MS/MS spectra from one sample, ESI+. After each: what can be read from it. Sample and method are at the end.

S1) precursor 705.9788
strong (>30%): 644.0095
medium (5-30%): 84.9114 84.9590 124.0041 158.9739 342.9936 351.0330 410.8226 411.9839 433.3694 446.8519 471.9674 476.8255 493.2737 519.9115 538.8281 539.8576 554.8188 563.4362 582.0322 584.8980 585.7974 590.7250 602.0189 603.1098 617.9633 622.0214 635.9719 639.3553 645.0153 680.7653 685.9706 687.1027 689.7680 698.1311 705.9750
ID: Mass differences fit HF to 685.9706. No confident formula. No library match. RT 1.3 min.

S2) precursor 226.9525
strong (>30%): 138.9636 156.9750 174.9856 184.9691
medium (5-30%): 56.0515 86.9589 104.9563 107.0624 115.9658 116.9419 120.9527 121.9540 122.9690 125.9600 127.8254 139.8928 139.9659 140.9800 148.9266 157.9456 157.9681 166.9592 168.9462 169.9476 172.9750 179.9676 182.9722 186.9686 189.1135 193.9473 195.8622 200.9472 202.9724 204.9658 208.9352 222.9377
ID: Likely inorganic or metal-containing ion. (p = 0.65). RT 0.5 min.

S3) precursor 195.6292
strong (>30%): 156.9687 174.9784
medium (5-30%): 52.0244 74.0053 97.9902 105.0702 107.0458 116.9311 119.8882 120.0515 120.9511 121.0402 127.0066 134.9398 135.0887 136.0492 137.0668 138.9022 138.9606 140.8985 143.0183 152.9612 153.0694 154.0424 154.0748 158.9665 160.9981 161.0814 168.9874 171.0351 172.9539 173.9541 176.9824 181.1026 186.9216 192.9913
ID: No confident formula. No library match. RT 1.3 min.

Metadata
MS platform: maXis
Method: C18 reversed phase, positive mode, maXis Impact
Run type: blank
Data set: Metabolome vs Metagenome Project
MassIVE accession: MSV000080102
